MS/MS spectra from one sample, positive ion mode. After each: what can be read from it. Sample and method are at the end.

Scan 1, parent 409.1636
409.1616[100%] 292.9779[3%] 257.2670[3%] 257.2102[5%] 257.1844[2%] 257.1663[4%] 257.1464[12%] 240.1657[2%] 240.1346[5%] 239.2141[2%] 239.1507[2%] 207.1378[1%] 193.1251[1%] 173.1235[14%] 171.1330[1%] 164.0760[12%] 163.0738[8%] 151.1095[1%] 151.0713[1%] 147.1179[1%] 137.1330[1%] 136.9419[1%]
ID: Tentative composition C22H26NaO6+. This scan alone may not settle the call. Observed at 0.6 min.

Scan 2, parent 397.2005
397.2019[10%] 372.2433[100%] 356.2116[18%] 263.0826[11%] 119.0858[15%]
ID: Tentative composition C24H29O5+. This scan alone may not settle the call. Much of the strong signal is not assigned to this ion. Observed at 0.6 min.

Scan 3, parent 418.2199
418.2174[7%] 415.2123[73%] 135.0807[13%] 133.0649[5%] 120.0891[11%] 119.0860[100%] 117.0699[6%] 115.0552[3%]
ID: By mass alone: 135.0807 C9H11O+, 119.0860 C9H11+, 117.0699 C9H9+. Observed at 0.6 min.

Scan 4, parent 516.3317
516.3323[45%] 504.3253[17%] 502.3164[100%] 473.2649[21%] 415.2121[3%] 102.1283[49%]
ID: By mass alone: 102.1283 C6H16N+. Candidate ion formulas, none certain: C30H46NO6+ (50% of fragment height). Observed at 0.6 min.

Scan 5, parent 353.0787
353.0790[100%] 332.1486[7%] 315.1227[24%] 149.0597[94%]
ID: Tentative composition C18H18KO5+. This ion alone may not settle the call. (p = 0.73). Observed at 0.7 min.
Assigned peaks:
- 149.0597 C9H9O2+
- 353.0790 C18H18KO5+ precursor

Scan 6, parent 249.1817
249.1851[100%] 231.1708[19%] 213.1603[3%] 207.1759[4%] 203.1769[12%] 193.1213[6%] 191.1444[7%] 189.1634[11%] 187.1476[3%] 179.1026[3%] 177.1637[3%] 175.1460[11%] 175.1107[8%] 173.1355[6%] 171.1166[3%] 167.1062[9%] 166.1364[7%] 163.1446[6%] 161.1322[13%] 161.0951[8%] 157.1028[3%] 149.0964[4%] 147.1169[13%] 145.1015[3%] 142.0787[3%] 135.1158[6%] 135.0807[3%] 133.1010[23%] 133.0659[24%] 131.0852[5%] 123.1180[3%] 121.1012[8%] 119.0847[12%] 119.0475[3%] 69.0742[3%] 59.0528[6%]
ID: Precursor loses H2O to 231.1708, 2 H2O to 213.1603, CH2O2 to 203.1769. Observed at 0.7 min.

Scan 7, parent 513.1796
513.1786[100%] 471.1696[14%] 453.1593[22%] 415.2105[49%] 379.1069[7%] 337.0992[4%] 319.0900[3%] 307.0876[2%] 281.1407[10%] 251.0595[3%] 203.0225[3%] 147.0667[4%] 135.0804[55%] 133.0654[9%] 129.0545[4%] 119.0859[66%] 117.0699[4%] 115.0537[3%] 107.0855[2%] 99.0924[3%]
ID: Precursor loses C2H2O to 471.1696, C2H4O2 to 453.1593. By mass alone: 119.0859 C9H11+, 117.0699 C9H9+. Observed at 0.7 min.

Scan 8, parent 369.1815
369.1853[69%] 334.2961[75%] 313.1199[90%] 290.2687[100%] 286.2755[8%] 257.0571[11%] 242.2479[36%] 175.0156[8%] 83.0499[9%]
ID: Precursor loses C4H8 to 313.1199. By mass alone: 83.0499 C5H7O+. Observed at 0.8 min.

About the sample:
Organism or sample type: Mus musculus
Genotype: Abca1/Abcg1 double knockout, rod specific
Material: retinal tissue
Time: 1 year old
Study: Metabolomics Workbench ST000682 - GNPS - Retinal tissue knockout to study efflux of cholesterol (AGCA1/G1 double KO - TY and LysM cre) - part II
MassIVE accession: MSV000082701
